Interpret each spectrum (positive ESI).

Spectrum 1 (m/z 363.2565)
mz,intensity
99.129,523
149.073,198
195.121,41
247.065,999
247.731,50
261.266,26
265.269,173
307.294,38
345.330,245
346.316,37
Ion formula C22H35O4+; adduct and structure open. This scan alone may not settle the call. Much of the strong signal is not assigned to this ion. Retention 34.3 min.

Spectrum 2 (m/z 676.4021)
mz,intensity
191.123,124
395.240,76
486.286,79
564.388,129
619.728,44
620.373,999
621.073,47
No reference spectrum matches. Tentative formulas, best first: C37H59NO8P+, score 0.17. Retention 34.6 min.

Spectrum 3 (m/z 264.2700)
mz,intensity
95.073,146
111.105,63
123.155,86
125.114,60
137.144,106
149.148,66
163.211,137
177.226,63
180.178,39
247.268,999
Tentative composition C18H34N+. This ion alone may not settle the call. Much of the strong signal is not assigned to this ion. Retention 34.6 min.

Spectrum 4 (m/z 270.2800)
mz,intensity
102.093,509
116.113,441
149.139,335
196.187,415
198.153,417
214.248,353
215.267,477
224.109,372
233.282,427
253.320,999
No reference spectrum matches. No formula scored well. By mass alone: 102.093 C5H12NO+. Retention 35.3 min.

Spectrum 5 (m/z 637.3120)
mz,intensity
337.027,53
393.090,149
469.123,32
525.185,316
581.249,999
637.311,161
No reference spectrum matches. Tentative formulas, best first: C29H49O15+, score 0.41. Mass differences fit C4H8 to 581.249. Retention 35.5 min.

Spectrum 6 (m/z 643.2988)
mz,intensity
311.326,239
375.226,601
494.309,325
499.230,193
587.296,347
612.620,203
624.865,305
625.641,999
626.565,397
Tentative composition C33H50NaO7P2+. This ion alone may not settle the call. Retention 36.2 min.

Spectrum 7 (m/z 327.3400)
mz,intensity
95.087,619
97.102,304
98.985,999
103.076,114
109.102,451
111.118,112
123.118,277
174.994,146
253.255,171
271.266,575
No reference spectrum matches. No formula scored well. By mass alone: 123.118 C9H15+, 111.118 C8H15+, 109.102 C8H13+, 97.102 C7H13+, 95.087 C7H11+. Retention 38.7 min.

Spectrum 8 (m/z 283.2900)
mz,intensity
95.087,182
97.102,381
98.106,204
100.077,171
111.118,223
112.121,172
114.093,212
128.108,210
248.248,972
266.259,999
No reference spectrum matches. No formula scored well. Retention 38.8 min.

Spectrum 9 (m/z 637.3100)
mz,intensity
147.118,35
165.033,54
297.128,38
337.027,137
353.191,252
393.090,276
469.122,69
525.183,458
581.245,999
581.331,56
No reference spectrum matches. Tentative formulas, best first: C33H51O8P2+, score 0.09. Mass differences fit C4H8 to 581.245. Retention 38.8 min.

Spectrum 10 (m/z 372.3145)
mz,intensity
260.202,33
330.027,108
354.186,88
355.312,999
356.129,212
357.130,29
Tentative composition C21H42NO4+. (p = 0.79). Retention 38.9 min.

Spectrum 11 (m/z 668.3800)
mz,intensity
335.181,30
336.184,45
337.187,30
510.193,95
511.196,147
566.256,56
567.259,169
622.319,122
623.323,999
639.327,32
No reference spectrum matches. Tentative formulas, best first: C31H59NO12P+, score 0.15. Mass differences fit C2H7N to 623.323. Retention 39.0 min.

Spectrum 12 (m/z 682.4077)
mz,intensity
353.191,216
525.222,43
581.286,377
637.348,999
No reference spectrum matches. Tentative formulas, best first: C32H60NO14+, score 0.26. Mass differences fit C2H7N to 637.348. Retention 39.6 min.

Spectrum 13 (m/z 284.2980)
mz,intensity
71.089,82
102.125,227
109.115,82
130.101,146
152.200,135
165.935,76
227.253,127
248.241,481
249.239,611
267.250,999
Tentative composition C18H38NO+. Much of the strong signal is not assigned to this ion. Retention 39.8 min.

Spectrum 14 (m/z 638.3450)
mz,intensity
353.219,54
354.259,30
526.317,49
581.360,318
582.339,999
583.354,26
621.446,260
Tentative composition C33H54NO7P2+. This ion alone may not settle the call. Much of the strong signal is not assigned to this ion. Retention 41.0 min.

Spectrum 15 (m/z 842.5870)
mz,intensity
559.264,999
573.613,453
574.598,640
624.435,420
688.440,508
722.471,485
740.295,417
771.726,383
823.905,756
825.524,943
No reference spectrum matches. No formula scored well. Retention 41.1 min.

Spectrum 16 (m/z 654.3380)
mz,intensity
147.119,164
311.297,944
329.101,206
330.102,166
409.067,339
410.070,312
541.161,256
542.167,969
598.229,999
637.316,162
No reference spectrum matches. No formula scored well. Mass differences fit NH3 to 637.316. By mass alone: 147.119 C11H15+. Retention 41.3 min.

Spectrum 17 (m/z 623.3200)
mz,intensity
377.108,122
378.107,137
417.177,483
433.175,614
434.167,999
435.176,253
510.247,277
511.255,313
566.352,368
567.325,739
Tentative composition C33H51O7P2+. What was isolated is the M+2 isotope of that ion. (p = 0.51). Retention 43.0 min.

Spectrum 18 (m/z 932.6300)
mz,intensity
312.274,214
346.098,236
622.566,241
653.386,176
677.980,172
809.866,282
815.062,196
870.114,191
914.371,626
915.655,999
Tentative composition C49H91NO13P+. Much of the strong signal is not assigned to this ion. Retention 43.4 min.

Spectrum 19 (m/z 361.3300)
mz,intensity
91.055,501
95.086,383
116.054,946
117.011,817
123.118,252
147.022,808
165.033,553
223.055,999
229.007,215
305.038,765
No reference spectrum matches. No formula scored well. By mass alone: 95.086 C7H11+, 91.055 C7H7+. Possible markers: 91.055 (benzyl or tropylium). Retention 45.0 min.

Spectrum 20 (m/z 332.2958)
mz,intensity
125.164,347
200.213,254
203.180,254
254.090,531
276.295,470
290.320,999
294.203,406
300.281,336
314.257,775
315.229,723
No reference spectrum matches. No formula scored well. Retention 45.8 min.

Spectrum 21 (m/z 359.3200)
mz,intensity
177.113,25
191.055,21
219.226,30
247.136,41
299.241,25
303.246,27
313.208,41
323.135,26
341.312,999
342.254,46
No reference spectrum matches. Tentative formulas, best first: C21H43O4+, score 0.74. If right, neutral C21H42O4, [M+H]+. Mass differences fit H2O to 341.312. Retention 46.5 min.

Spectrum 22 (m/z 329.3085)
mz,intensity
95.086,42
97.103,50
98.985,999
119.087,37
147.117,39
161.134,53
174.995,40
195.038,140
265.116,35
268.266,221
Tentative composition C20H41O3+. This ion alone may not settle the call. Much of the strong signal is not assigned to this ion. Retention 46.5 min.

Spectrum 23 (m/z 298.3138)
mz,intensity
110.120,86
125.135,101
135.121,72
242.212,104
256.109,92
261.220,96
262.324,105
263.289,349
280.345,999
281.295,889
Tentative composition C19H40NO+. Retention 47.8 min.

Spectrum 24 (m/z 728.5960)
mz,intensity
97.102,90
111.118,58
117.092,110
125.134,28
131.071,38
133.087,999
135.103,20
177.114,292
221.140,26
Tentatively CCCCCCCCCCCCCCCCCCOCCOCCOCCOCCOCCOCCOCCOCCOCCOCCO or a related isomer (C38H78O11, [M+NH4]+). Class: Organooxygen compounds. (p = 0.52). Retention 48.9 min.
Peak formulas, by exact mass: 117.092 C6H13O2+; 111.118 C8H15+; 97.102 C7H13+
Structure candidates for C38H78O11 [M+NH4]+, most likely first: CCCCCCCCCCCCCCCCCCOCCOCCOCCOCCOCCOCCOCCOCCOCCOCCO, p=0.37; other, p=0.63

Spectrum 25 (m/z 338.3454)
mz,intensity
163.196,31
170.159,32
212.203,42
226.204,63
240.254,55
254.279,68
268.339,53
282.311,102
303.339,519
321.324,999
Ion formula C22H44NO+; adduct and structure open. This scan alone may not settle the call. Much of the strong signal is not assigned to this ion. Retention 49.6 min.

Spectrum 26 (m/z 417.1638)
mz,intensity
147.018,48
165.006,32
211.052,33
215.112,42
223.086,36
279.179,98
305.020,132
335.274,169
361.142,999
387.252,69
Ion formula C19H31O6P2+; adduct and structure open. This scan alone may not settle the call. Much of the strong signal is not assigned to this ion. Retention 52.6 min.

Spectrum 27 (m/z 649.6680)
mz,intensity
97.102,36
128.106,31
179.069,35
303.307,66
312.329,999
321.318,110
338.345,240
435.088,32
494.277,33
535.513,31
Tentative composition C42H85N2O2+. (p = 0.62). Retention 52.6 min.
Peak formulas, by exact mass: 338.345 C22H44NO+; 321.318 C22H41O+; 312.329 C20H42NO+; 303.307 C22H39+

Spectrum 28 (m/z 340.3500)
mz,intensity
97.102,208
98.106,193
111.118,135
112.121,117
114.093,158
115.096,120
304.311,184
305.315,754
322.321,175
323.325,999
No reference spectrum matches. No formula scored well. Mass differences fit NH3 to 323.325, H2O + NH3 to 305.315. By mass alone: 111.118 C8H15+, 97.102 C7H13+. Retention 52.9 min.

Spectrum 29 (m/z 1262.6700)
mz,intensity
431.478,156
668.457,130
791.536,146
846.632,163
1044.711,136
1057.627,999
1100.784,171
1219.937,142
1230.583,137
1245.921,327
Tentative composition C62H101O26+. What was isolated is the M+1 isotope of that ion. Retention 54.2 min.

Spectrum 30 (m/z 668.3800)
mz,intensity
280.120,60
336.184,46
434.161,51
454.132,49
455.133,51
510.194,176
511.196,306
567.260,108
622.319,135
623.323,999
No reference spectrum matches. Tentative formulas, best first: C31H59NO12P+, score 0.21. Mass differences fit C2H7N to 623.323. Retention 54.5 min.

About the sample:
Species: Mus musculus
Instrument: LTQ Orbitrap Velos
Preparation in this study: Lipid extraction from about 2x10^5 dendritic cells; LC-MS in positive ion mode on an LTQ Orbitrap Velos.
Method: lipidomics, positive mode, LTQ Orbitrap Velos
Material: dendritic cells
Treatment: untreated
Time: 0 h
Project: Mouse dendritic cell lipidome response to wild-type West Nile virus (WNV-NY)
Accession: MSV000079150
